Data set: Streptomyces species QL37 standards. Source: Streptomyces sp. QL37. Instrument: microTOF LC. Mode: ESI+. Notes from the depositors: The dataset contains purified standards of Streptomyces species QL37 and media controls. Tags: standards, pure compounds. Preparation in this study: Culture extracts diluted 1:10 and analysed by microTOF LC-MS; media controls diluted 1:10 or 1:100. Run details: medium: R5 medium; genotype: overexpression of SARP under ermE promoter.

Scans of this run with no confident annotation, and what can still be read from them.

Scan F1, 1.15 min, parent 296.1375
strong (>30%): 164.0932 [C7H10N5+ loss of C5H8O4]
medium (5-30%): 121.0626 161.1051 165.0935 296.1389
weak (<5%): 91.0503 103.0547 105.0698 114.0933 116.1064 120.0792 122.0725 136.0791 138.0832 158.0643 162.0698 169.1347 191.0087 197.1304 206.1011 218.0505 231.1040 236.0511 276.1367
ID: Tentative composition C12H18N5O4+.
Ranked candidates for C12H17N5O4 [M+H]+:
  N6,N6-Dimethyladenosine, CN(C)c1ncnc2c1ncn2C1OC(CO)C(O)C1O 0.14
  none of these 0.86

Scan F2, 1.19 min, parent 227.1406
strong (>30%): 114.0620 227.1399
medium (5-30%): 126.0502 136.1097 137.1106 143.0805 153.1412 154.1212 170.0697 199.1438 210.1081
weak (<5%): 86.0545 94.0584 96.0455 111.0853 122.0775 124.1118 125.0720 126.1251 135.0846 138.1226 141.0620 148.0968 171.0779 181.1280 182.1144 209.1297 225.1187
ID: Tentative composition C11H19N2O3+. This scan alone may not settle the call.

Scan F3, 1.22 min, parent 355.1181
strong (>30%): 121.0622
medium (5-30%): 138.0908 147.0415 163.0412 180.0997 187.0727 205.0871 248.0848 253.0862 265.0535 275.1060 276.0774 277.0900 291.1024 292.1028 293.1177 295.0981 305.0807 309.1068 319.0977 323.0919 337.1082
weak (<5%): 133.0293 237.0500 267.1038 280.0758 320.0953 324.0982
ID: Tentative composition C20H19O6+. This scan alone may not settle the call. Some main peaks are unassigned, so the spectrum may be mixed.

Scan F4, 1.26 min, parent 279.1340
strong (>30%): 121.0637 [C8H9O+ loss of C6H10N2O3] 147.0901 [C9H11N2+ loss of C5H8O4]
medium (5-30%): 148.0914
weak (<5%): 91.0516 [C2H7N2O2+ loss of C12H12O2] 93.0627 103.0502 120.0804 122.0665 123.0769 124.0848 131.0709 132.0637 138.0901 [C8H12NO+ loss of C6H7NO3] 142.1254 149.0236 180.1008 245.0515
ID: Tentative composition C14H19N2O4+. This scan alone may not settle the call.
Ranked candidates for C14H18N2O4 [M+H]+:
  alpha-ribazole, Cc1cc2ncn(C3OC(CO)C(O)C3O)c2cc1C 0.29
  none of these 0.71

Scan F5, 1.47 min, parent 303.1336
strong (>30%): 195.0896 211.0854 [C13H11N2O+ loss of C3H8O3] 239.0820 [C14H11N2O2+ loss of C2H8O2] 283.1090 285.1240 [C16H17N2O3+ loss of H2O]
medium (5-30%): 118.0636 [C8H8N+ loss of C8H11NO4] 167.0539 169.0726 182.0801 [C9H12NO3+ loss of C7H7NO] 185.0712 [C11H9N2O+ loss of C5H10O3] 186.0789 193.0808 196.0948 207.0904 [C14H11N2+ loss of C2H8O4] 212.0922 [C10H14NO4+ loss of C6H5N] 219.0995 [C13H15O3+ loss of C3H4N2O] 221.1034 222.0810 223.0843 235.0831 236.0901 [C12H14NO4+ loss of C4H5N] 240.0815 241.0889 247.0903 265.0970 284.1075 286.1286 288.0999
ID: Tentative composition C16H19N2O4+.
Ranked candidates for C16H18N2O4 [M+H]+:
  Aspergillspin B, OCC(O)C(O)CC(O)c1nccc2c1[nH]c1ccccc12 0.40
  none of these 0.60

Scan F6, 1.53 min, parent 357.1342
strong (>30%): 247.1080 251.1060 [C17H15O2+ loss of C3H6O4] 275.1085 [C19H15O2+ loss of CH6O4] 279.1005 [C18H15O3+ loss of C2H6O3] 291.0996 [C19H15O3+ loss of CH6O3] 293.1152 [C19H17O3+ loss of CH2O2 + H2O]
medium (5-30%): 163.0399 [C9H7O3+ loss of C11H14O3] 232.0927 237.0864 248.0814 249.0876 252.1028 259.0860 260.0816 261.0846 262.0970 264.0813 265.1112 276.0926 277.0906 278.0958 280.0988 292.1077 294.1169 304.0732 319.0938 320.1051 321.1087 [C20H17O4+ loss of 2 H2O]
ID: Tentative composition C20H21O6+.

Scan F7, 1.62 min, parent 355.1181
strong (>30%): 276.0818 291.1025 [C19H15O3+ loss of CH2O2 + H2O]
medium (5-30%): 163.0382 [C9H7O3+ loss of C11H12O3] 232.0931 235.1048 247.1011 248.0861 249.0876 251.1016 259.0794 260.0827 261.0880 263.1039 [C18H15O2+ loss of C2H4O4] 267.0965 275.1070 [C19H15O2+ loss of CH4O4] 277.0857 [C18H13O3+ loss of C2H6O3] 278.0940 279.0991 [C18H15O3+ loss of C2H4O3] 280.0985 292.1056 293.1114 304.0790 319.0958 [C20H15O4+ loss of 2 H2O] 320.0967 321.1139
weak (<5%): 295.0989 [C18H15O4+ loss of C2H4O2] 303.0753 309.1169
ID: Ion C20H19O6+, likely [M+H]+ of C20H18O6; structure open.
Ranked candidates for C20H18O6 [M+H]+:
  COc1cccc2c1C(c1ccc3c(c1O)C(=O)CC(C)C3O)OC2=O 0.08
  Donghaecyclinone C, COc1cccc2c1C(=O)OC2c1c(O)ccc2c1C(=O)CC(C)C2O 0.05
  COc1cccc2c1C(O)C13C=CC4=C(C(=O)CC(C)(O)C4)C1(O3)C2=O 0.04
  none of these 0.83

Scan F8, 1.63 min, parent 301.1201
strong (>30%): 211.0853 [C13H11N2O+ loss of C3H6O3] 255.1141 [C15H15N2O2+ loss of CH2O2] 283.1075 [C16H15N2O3+ loss of H2O]
medium (5-30%): 120.0813 [C8H10N+ loss of C8H7NO4] 130.0683 157.0764 [C10H9N2+ loss of C6H8O4] 158.0632 167.0567 185.0710 [C11H9N2O+ loss of C5H8O3] 193.0788 209.1067 [C14H13N2+ loss of C2H4O4] 212.0865 222.0778 [C11H12NO4+ loss of C5H5N] 223.0873 [C14H11N2O+ loss of C2H6O3] 235.0873 [C15H11N2O+ loss of CH6O3] 236.0906 [C12H14NO4+ loss of C4H3N] 237.1022 [C15H13N2O+ loss of CH2O2 + H2O] 239.0845 247.0851 [C16H11N2O+ loss of 3 H2O] 254.1265 256.1185 261.1216 265.0993 [C16H13N2O2+ loss of 2 H2O] 266.1005 282.1210 284.1143
weak (<5%): 114.0597 186.0713
ID: [M+H]+ of C16H16N2O4; best candidate, uncertain: 3,4,5-trihydroxy-1-(9H-pyrido[3,4-b]indol-1-yl)pentan-1-one, O=C(CC(O)C(O)CO)c1nccc2c1[nH]c1ccccc12.
Ranked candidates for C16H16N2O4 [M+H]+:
  3,4,5-trihydroxy-1-(9H-pyrido[3,4-b]indol-1-yl)pentan-1-one, O=C(CC(O)C(O)CO)c1nccc2c1[nH]c1ccccc12 0.52
  3,4,5-trihydroxy-2-(9H-pyrido[3,4-b]indol-1-yl)pentanal, O=CC(c1nccc2c1[nH]c1ccccc12)C(O)C(O)CO 0.04
  none of these 0.44

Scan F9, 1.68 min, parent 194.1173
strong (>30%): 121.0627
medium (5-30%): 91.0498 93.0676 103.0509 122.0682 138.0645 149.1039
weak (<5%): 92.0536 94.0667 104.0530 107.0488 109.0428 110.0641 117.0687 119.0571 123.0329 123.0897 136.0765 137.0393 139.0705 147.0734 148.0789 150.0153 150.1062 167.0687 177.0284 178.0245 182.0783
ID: Ion formula C11H16NO2+; adduct and structure open. This scan alone may not settle the call. Some main peaks are unassigned, so the spectrum may be mixed.

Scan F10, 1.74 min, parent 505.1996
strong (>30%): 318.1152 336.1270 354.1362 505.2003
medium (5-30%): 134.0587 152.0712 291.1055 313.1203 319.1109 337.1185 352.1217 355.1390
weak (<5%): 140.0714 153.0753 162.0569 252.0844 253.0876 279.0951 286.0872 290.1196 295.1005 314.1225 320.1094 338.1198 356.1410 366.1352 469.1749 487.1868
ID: Candidate ion formulas, none certain: C28H29N2O7+ (98% of fragment height). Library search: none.

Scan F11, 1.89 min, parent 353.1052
strong (>30%): 265.0868 [C17H13O3+ loss of C3H4O3] 269.0829 [C16H13O4+ loss of C4H4O2] 293.0824 [C18H13O4+ loss of C2H4O2] 307.0978 [C19H15O4+ loss of CH2O2]
medium (5-30%): 247.0757 [C17H11O2+ loss of C3H6O4] 248.0825 250.0622 251.0717 [C16H11O3+ loss of C4H6O3] 264.0804 266.0906 267.0721 270.0858 274.0632 275.0710 [C18H11O3+ loss of C2H6O3] 276.0774 278.0621 279.0926 283.0987 [C17H15O4+ loss of C3H2O2] 289.0860 [C19H13O3+ loss of CH2O2 + H2O] 291.1010 [C19H15O3+ loss of CH2O3] 292.0777 294.0847 308.1011 311.0915 [C18H15O5+ loss of C2H2O] 317.0854 335.0934 [C20H15O5+ loss of H2O] 336.0959 353.1049 [precursor]
ID: [M+H]+ of C20H16O6; a weak lead is COc1cccc2c1C(=O)c1c(O)cc3c(c1C2=O)C(=O)CC(C)(O)C3 or something close to it.
Ranked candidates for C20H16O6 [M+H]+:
  COc1cccc2c1C(=O)c1c(O)cc3c(c1C2=O)C(=O)CC(C)(O)C3 0.10
  none of these 0.90

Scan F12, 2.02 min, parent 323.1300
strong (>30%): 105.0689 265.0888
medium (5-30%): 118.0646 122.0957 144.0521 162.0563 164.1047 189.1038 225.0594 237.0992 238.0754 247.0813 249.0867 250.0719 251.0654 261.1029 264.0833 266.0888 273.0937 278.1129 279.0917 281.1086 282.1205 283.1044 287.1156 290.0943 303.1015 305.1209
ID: Ion formula C20H19O4+; adduct and structure open. This scan alone may not settle the call. Some main peaks are unassigned, so the spectrum may be mixed.

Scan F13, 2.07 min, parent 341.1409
strong (>30%): 261.0943 265.0881 [C17H13O3+ loss of C3H8O2] 293.1176 [C19H17O3+ loss of CH4O2] 321.1146 323.1295 [C20H19O4+ loss of H2O]
medium (5-30%): 237.0929 [C16H13O2+ loss of C4H8O3] 240.0794 247.0777 [C17H11O2+ loss of C3H10O3] 249.0860 250.0688 262.0975 263.0858 264.0823 266.0792 273.0954 278.0954 279.1002 [C18H15O3+ loss of C2H6O2] 280.1088 281.1130 289.0889 [C19H13O3+ loss of CH8O2] 290.0950 291.1003 [C19H15O3+ loss of CH6O2] 294.1187 297.1117 [C18H17O4+ loss of C2H4O] 305.1170 [C20H17O3+ loss of 2 H2O] 322.1174 324.1328 339.1261
ID: Ion C20H21O5+, likely [M+H]+ of C20H20O5; structure open.
Ranked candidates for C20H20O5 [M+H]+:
  Hydranthomycin, COc1cccc2c1C(O)c1ccc3c(c1C2O)C(=O)CC(C)(O)C3 0.25
  Rubiginone L, COc1cccc2c1C(=O)c1ccc3c(c1C2O)C(O)CC(C)C3O 0.04
  COc1cccc2c1Cc1c(O)cc3c(c1C2=O)C(O)CC(C)(O)C3 0.04
  none of these 0.67

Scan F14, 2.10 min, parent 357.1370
strong (>30%): 201.0564 [C12H9O3+ loss of C8H12O3] 219.0671 [C12H11O4+ loss of C8H10O2] 275.1090 [C19H15O2+ loss of CH6O4] 279.0993 [C18H15O3+ loss of C2H6O3] 293.1194 [C19H17O3+ loss of CH2O2 + H2O]
medium (5-30%): 157.0652 [C11H9O+] 163.0396 [C9H7O3+ loss of C11H14O3] 173.0598 [C11H9O2+ loss of C9H12O4] 177.0554 [C10H9O3+ loss of C10H12O3] 202.0612 220.0706 247.1075 251.1042 [C17H15O2+ loss of C3H6O4] 253.0879 [C16H13O3+ loss of C4H8O3] 260.0843 261.0933 [C18H13O2+ loss of C2H8O4] 262.1007 265.1210 [C18H17O2+ loss of C2H4O4] 266.0613 276.1104 278.0963 289.0891 [C19H13O3+ loss of CH8O3] 290.0995 294.1181 306.0913 318.1143 321.1151 [C20H17O4+ loss of 2 H2O] 339.1252 [C20H19O5+ loss of H2O]
ID: Ion C20H21O6+, likely [M+H]+ of C20H20O6; structure open.
Ranked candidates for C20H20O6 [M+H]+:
  COc1cccc2c1C(O)C13C=CC4=C(C(=O)CC(C)(O)C4)C1(O3)C2O 0.07
  COc1cccc2c1C(O)C13C=CC4(O)CC(C)=CC(=O)C4C1(O3)C2O 0.05
  COc1cccc(C(=O)c2c(O)ccc3c2C(=O)CC(C)(O)C3)c1CO 0.05
  none of these 0.83

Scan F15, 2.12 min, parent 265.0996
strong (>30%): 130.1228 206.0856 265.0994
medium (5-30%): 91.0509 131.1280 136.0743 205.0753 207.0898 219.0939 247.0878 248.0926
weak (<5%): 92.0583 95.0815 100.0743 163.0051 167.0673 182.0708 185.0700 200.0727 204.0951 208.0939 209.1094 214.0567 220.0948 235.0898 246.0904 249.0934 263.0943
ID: Ion C16H13N2O2+, likely [M+H]+ of C16H12N2O2; structure open.

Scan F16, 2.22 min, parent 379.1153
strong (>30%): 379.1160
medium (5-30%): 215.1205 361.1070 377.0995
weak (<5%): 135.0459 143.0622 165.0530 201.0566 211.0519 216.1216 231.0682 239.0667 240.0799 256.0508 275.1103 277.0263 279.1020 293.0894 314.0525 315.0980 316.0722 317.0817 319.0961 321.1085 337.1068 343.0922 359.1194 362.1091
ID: Tentative composition C20H20NaO6+. This ion alone may not settle the call.

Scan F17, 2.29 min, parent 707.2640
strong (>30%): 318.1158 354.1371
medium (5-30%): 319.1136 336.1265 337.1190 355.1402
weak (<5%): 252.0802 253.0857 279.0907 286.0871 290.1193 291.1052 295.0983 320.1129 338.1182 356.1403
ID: Tentative composition C40H39N2O10+.

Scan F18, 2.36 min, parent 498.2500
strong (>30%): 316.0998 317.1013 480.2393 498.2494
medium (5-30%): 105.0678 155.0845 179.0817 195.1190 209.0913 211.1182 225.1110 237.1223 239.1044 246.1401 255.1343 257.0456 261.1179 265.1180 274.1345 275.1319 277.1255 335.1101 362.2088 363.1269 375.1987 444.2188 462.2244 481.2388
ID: Precursor loses H2O to 480.2393, 2 H2O to 462.2244, 3 H2O to 444.2188. No confident formula. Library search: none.

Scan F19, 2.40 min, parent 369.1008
strong (>30%): 177.0552 [C10H9O3+ loss of C10H8O4] 239.0725 [C15H11O3+ loss of C5H6O4]
medium (5-30%): 147.0426 [C9H7O2+] 149.0595 [C9H9O2+] 178.0571 215.0695 [C13H11O3+ loss of C7H6O4] 240.0724 243.0657 [C14H11O4+ loss of C6H6O3] 263.0736 267.0692 309.0762 [C18H13O5+ loss of C2H4O2] 327.0860 [C18H15O6+ loss of C2H2O] 337.1073
weak (<5%): 107.0498 135.0431 151.0408 159.0407 203.0356 [C11H7O4+ loss of C9H10O3] 241.0870 244.0668 268.0744 277.0865 291.0923 292.0919 323.0965 328.0915 350.1366 351.0929
ID: [M+H]+ of C20H16O7; best candidate, uncertain: Cc1cc(O)cc(O)c1C(=O)c1c(O)cccc1Cc1cc(O)cc(=O)o1.
Ranked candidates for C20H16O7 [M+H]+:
  Cc1cc(O)cc(O)c1C(=O)c1c(O)cccc1Cc1cc(O)cc(=O)o1 0.63
  CC(=O)c1c(O)cc(O)cc1-c1c(O)cccc1Cc1cc(O)cc(=O)o1 0.07
  none of these 0.30
